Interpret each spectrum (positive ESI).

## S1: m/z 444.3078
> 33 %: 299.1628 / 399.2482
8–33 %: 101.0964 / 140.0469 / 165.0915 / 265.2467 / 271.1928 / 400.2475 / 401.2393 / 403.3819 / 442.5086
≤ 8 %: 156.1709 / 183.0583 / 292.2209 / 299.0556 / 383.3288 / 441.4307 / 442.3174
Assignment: Mass differences fit C2H7N to 399.2482. Fragments with one fitting formula: 101.0964 C6H13O+. Retention 572 s.

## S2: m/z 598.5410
> 33 %: 299.2588 [C21H33N+•]
8–33 %: 265.2586 / 266.2538 / 283.2643 / 300.2572 / 321.2374 / 595.3758
≤ 8 %: 87.0437 [C4H7O2+] / 99.0793 [C6H11O+] / 133.0807 / 137.0980 / 253.2493 / 266.8479 / 281.2403 / 294.6967 / 479.3206 / 536.3237 / 595.4915
Assignment: Best ion formula, uncertain: C36H72NO5+. Likely class: Glycerolipids. Retention 573 s.

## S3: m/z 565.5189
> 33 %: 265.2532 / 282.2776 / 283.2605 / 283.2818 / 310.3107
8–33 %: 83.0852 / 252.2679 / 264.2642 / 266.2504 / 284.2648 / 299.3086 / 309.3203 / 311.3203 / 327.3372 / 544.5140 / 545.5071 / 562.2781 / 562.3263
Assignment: Best ion formula, uncertain: C36H69O4+. Some main peaks are unassigned, so the spectrum may be mixed. Retention 573 s.

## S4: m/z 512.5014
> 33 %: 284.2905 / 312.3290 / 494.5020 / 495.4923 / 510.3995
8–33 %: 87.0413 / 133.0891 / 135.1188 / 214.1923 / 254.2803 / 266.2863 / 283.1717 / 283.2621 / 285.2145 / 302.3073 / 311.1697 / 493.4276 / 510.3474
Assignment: Ion formula C32H66NO3+; adduct and structure open. A better scan would help confirm this. Some main peaks are unassigned, so the spectrum may be mixed. Retention 573 s.

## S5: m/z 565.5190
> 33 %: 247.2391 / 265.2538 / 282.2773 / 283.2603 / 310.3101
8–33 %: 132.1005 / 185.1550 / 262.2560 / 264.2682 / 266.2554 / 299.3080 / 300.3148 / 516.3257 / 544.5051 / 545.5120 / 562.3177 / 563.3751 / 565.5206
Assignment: Best ion formula, uncertain: C36H69O4+. Some main peaks are unassigned, so the spectrum may be mixed. Retention 575 s.

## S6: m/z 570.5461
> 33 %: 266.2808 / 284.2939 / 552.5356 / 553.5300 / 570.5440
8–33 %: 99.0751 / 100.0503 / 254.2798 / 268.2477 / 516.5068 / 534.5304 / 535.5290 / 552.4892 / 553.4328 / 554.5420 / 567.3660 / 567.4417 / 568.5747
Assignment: Ion formula C35H72NO4+; adduct and structure open. Retention 576 s.

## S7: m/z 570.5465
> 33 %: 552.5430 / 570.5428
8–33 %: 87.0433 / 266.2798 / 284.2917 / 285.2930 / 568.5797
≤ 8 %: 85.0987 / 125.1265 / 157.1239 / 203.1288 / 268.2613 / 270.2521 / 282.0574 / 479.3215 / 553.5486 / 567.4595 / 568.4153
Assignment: Ion formula C35H72NO4+; adduct and structure open. A better scan would help confirm this. Retention 576 s.

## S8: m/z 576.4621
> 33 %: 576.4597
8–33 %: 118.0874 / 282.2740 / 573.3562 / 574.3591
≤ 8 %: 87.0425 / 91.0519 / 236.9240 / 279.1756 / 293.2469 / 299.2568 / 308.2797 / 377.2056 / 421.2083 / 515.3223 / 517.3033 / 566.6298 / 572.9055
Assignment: Best ion formula, uncertain: C33H63NNaO5+. Another ion of the same compound would help confirm this. Retention 577 s.

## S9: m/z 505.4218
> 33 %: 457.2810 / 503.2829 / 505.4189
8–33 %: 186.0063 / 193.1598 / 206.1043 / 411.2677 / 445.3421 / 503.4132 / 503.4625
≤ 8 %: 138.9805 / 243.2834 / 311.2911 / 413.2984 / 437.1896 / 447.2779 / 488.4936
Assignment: Ion formula C30H58NaO4+; adduct and structure open. Another ion of the same compound would help confirm this. Some main peaks are unassigned, so the spectrum may be mixed. Retention 578 s.

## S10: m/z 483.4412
> 33 %: 265.2516 [C18H33O+] / 283.2634 [C18H35O2+]
8–33 %: 85.0995 / 87.0432 [C4H7O2+] / 95.0841 [C7H11+] / 97.1009 [C7H13+] / 111.1164 [C8H15+] / 129.0922 / 149.1301 / 157.1184 / 183.1726 [C12H23O+] / 199.1689 [C12H23O2+] / 201.1844 [C12H25O2+] / 219.1939 [C12H27O3+] / 247.2389 / 266.2564 / 447.4232 / 465.4319
Assignment: [M+H]+ of C30H58O4; a weak lead is 12-dodecanoyloxyoctadecanoic acid, CCCCCCCCCCCC(=O)OC(CCCCCC)CCCCCCCCCCC(=O)O or something close to it. Likely class: Fatty Acyls. Retention 578 s.
Structure candidates for C30H58O4 [M+H]+, most likely first: FAHFA 30:0, CCCCCCCCCCCC(=O)OC(CCCCCCCCC)CCCCCCCC(=O)O: 10%; 12-dodecanoyloxyoctadecanoic acid, CCCCCCCCCCCC(=O)OC(CCCCCC)CCCCCCCCCCC(=O)O: 10%; 10-dodecanoyloxyoctadecanoic acid, CCCCCCCCCCCC(=O)OC(CCCCCCCC)CCCCCCCCC(=O)O: 4%; something else: 76%

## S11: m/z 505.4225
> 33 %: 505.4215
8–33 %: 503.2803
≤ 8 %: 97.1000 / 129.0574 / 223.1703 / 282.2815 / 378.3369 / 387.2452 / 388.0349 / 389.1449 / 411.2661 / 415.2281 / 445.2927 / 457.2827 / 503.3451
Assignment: Best ion formula, uncertain: C30H58NaO4+. Another ion of the same compound would help confirm this. Retention 579 s.

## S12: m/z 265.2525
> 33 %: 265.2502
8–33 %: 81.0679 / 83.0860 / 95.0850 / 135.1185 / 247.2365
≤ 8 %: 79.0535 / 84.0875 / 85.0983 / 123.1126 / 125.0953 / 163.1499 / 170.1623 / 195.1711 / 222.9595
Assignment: Ion formula C18H33O+; adduct and structure open. Retention 579 s.

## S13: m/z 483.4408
> 33 %: 265.2513 [C18H33O+]
8–33 %: 183.1727 [C12H23O+] / 201.1839 [C12H25O2+] / 219.1926 / 247.2401 [C18H31+] / 266.2541 / 283.2619 [C18H35O2+] / 284.2645 / 447.4182 [C30H55O2+ (2 H2O lost)]
≤ 8 %: 95.0848 [C7H11+] / 109.1001 [C8H13+] / 121.0998 [C9H13+] / 135.1153 [C10H15+] / 163.1485 / 165.1621 [C12H21+] / 199.1677 [C12H23O2+] / 448.4185 / 465.4319
Assignment: [M+H]+ of C30H58O4; a weak lead is 12-dodecanoyloxyoctadecanoic acid, CCCCCCCCCCCC(=O)OC(CCCCCC)CCCCCCCCCCC(=O)O or something close to it. Likely class: Fatty Acyls. Retention 580 s.
Structure candidates for C30H58O4 [M+H]+, most likely first: FAHFA 30:0, CCCCCCCCCCCC(=O)OC(CCCCCCCCC)CCCCCCCC(=O)O: 10%; 12-dodecanoyloxyoctadecanoic acid, CCCCCCCCCCCC(=O)OC(CCCCCC)CCCCCCCCCCC(=O)O: 10%; 10-dodecanoyloxyoctadecanoic acid, CCCCCCCCCCCC(=O)OC(CCCCCCCC)CCCCCCCCC(=O)O: 4%; something else: 76%

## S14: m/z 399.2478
> 33 %: 199.0741 / 299.1599 [C12H28O6P+ (*OP(=O)(OCCOCCCC)OCCOCCCC)] / 399.2511 [precursor]
8–33 %: 83.0886 / 101.0964 [C6H13O+ (*CCOCCCC)] / 200.0804 / 243.1080 / 300.1678
≤ 8 %: 119.8960 / 144.0094 / 150.0969 / 223.2406 [C16H31+ (C2H9O7P lost)] / 286.7396 / 292.2534 / 299.0656 / 327.2177 / 353.2292 / 379.2772
Assignment: Likely Tri(butoxyethyl)phosphate, CCCCOCCOP(=O)(OCCOCCCC)OCCOCCCC (C18H39O7P, [M+H]+). Likely class: Organic phosphoric acids and derivatives. A better scan would help confirm this. Retention 581 s.
Structure candidates for C18H39O7P [M+H]+, most likely first: Tri(butoxyethyl)phosphate, CCCCOCCOP(=O)(OCCOCCCC)OCCOCCCC: 83%; tris[2-(2-methylpropoxy)ethyl] phosphate, CC(C)COCCOP(=O)(OCCOCC(C)C)OCCOCC(C)C: 3%; something else: 14%

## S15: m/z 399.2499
> 33 %: 101.0945 / 199.0714 [C6H16O5P+] / 299.1615 [C12H28O6P+ (*OP(=O)(OCCOCCCC)OCCOCCCC)] / 399.2498 [precursor]
8–33 %: 143.0080 / 300.1619
≤ 8 %: 97.0681 / 98.9879 / 102.0982 / 195.1288 / 200.0756 / 201.0620 / 243.0980 / 256.1371 / 301.1622 / 355.1982 / 381.3186 / 381.3543
Assignment: Likely Tri(butoxyethyl)phosphate, CCCCOCCOP(=O)(OCCOCCCC)OCCOCCCC (C18H39O7P, [M+H]+). Likely class: Organic phosphoric acids and derivatives. A better scan would help confirm this. Retention 582 s.
Structure candidates for C18H39O7P [M+H]+, most likely first: Tri(butoxyethyl)phosphate, CCCCOCCOP(=O)(OCCOCCCC)OCCOCCCC: 89%; something else: 11%

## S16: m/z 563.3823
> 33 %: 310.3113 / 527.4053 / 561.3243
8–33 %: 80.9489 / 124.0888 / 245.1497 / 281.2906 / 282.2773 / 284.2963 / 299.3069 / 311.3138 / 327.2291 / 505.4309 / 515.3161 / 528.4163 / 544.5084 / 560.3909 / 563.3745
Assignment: Mass differences fit HCl to 527.4053. Retention 582 s.

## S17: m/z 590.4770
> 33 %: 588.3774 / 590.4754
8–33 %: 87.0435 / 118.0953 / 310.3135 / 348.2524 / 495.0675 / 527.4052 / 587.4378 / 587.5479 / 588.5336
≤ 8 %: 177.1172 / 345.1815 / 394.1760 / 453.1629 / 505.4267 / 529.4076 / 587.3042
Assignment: Best ion formula, uncertain: C34H65NNaO5+. Another ion of the same compound would help confirm this. Retention 585 s.

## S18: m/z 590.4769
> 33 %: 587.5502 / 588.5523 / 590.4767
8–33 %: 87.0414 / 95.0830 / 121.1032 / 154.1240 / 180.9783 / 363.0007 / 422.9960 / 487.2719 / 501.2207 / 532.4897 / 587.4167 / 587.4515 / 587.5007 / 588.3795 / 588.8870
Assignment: Best ion formula, uncertain: C34H65NNaO5+. Another ion of the same compound would help confirm this. Some main peaks are unassigned, so the spectrum may be mixed. Retention 587 s.

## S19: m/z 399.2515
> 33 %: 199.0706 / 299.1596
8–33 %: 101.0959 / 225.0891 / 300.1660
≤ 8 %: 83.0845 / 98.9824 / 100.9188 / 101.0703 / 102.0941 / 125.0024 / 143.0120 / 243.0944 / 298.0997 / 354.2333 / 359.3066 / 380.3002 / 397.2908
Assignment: Fragments with one fitting formula: 101.0959 C6H13O+, 83.0845 C6H11+. Retention 590 s.

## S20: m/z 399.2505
> 33 %: 199.0722 [C6H16O5P+] / 299.1601 [C12H28O6P+ (*OP(=O)(OCCOCCCC)OCCOCCCC)] / 399.2515 [precursor]
8–33 %: 101.0942
≤ 8 %: 103.0998 / 143.0073 / 190.8938 / 191.0545 / 200.0746 / 217.0737 / 225.0845 / 230.9798 / 299.2937 / 322.1034 / 353.2278 / 355.2232 / 397.2575 / 397.3080
Assignment: Likely Tri(butoxyethyl)phosphate, CCCCOCCOP(=O)(OCCOCCCC)OCCOCCCC (C18H39O7P, [M+H]+). Likely class: Organic phosphoric acids and derivatives. A better scan would help confirm this. Retention 591 s.
Structure candidates for C18H39O7P [M+H]+, most likely first: Tri(butoxyethyl)phosphate, CCCCOCCOP(=O)(OCCOCCCC)OCCOCCCC: 89%; something else: 11%

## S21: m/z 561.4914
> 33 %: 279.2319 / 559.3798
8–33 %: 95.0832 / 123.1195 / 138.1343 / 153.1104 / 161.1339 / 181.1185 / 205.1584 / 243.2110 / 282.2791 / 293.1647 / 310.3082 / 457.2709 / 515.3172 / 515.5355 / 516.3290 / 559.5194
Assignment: Best ion formula, uncertain: C36H65O4+. A better scan would help confirm this. Retention 591 s.

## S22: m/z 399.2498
> 33 %: 199.0715 [C6H16O5P+] / 299.1589 [C12H28O6P+ (*OP(=O)(OCCOCCCC)OCCOCCCC)]
8–33 %: 98.9808 / 101.0958 [C6H13O+ (*CCOCCCC)] / 125.0004 / 190.8982 / 200.0815 / 300.1636 / 357.1471
≤ 8 %: 83.0863 / 89.0608 / 133.9712 / 151.0342 / 190.9686 / 195.1799 / 199.0365 [C5H12O6P+] / 308.3048 / 325.9899
Assignment: Likely Tri(butoxyethyl)phosphate, CCCCOCCOP(=O)(OCCOCCCC)OCCOCCCC (C18H39O7P, [M+H]+). Likely class: Organic phosphoric acids and derivatives. A better scan would help confirm this. Retention 592 s.
Structure candidates for C18H39O7P [M+H]+, most likely first: Tri(butoxyethyl)phosphate, CCCCOCCOP(=O)(OCCOCCCC)OCCOCCCC: 85%; tris[2-(2-methylpropoxy)ethyl] phosphate, CC(C)COCCOP(=O)(OCCOCC(C)C)OCCOCC(C)C: 3%; something else: 12%

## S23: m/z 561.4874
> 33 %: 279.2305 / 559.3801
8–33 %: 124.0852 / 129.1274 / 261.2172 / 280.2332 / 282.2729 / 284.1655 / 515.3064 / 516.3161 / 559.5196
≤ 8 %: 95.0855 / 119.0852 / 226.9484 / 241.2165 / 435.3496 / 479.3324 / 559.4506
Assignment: Best ion formula, uncertain: C36H65O4+. Retention 592 s.

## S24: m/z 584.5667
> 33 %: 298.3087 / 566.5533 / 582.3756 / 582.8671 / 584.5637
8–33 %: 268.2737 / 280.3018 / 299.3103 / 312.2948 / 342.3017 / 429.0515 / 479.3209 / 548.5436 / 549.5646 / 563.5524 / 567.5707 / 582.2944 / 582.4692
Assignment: Mass differences fit H2O to 566.5533, 2 H2O to 548.5436. Retention 594 s.

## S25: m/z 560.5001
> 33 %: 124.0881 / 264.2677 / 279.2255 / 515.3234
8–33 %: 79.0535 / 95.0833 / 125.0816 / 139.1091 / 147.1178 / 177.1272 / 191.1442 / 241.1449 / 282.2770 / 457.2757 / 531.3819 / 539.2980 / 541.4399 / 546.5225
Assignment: Ion formula C36H66NO3+; adduct and structure open. A better scan would help confirm this. Retention 596 s.

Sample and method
Species: Homo sapiens
Mass spectrometer: maXis impact HD
Run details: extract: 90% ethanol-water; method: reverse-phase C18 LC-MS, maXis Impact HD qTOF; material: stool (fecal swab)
Dataset: American Gut Phase 1 - Metabolomics
